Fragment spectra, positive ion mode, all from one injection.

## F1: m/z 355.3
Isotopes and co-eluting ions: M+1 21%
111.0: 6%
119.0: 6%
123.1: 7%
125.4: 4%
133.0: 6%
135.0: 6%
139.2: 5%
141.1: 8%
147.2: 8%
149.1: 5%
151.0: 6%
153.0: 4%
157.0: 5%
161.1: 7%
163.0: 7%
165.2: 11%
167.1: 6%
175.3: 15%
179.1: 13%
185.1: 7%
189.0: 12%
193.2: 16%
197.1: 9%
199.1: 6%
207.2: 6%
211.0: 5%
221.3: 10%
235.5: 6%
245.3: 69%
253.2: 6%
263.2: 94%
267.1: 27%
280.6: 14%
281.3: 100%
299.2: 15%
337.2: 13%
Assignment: Ion formula probably C21H39O4+. The call may need more than this one scan. Retention 59.4 min. Energy setting: 35.

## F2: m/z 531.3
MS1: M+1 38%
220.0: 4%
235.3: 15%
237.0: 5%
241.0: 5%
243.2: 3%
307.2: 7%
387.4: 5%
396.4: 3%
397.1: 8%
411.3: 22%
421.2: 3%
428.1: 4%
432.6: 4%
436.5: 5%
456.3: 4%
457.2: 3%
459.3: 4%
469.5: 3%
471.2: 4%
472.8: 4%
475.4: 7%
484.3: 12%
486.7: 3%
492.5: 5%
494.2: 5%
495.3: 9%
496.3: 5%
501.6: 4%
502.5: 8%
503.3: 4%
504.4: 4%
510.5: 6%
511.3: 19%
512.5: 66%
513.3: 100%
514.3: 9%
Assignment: Ion formula probably C30H31N10+. The call may need more than this one scan. Retention 58.7 min. Energy setting: 35.

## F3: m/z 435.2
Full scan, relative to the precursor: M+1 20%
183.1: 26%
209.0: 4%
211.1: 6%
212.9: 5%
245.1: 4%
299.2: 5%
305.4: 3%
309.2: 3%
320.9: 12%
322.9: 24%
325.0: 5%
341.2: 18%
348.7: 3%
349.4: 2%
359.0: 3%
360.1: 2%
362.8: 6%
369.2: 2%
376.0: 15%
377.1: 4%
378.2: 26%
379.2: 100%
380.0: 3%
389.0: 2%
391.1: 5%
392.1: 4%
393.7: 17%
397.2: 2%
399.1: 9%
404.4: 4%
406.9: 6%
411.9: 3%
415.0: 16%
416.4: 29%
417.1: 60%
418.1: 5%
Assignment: Ion formula probably C22H36NaO7+. The call may need more than this one scan. Retention 55.7 min. Energy setting: 35.

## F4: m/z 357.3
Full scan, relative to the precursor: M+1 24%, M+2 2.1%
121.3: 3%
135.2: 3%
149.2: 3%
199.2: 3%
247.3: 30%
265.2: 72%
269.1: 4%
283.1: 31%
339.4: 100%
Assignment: Ion formula probably C21H41O4+. The call may need more than this one scan. Retention 59.2 min. Energy setting: 35.

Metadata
Source: Homo sapiens
Mass spectrometer: Thermo LTQ XL
Run details: method: gel loaded with 2ug_Protein; treatment: exercise on treadmill; material: sweat; fraction: gel slice S; chromatography: Reversed phase; Easy-Spray PepMap 50µm x 150µm, 100Å, 2µm
Project: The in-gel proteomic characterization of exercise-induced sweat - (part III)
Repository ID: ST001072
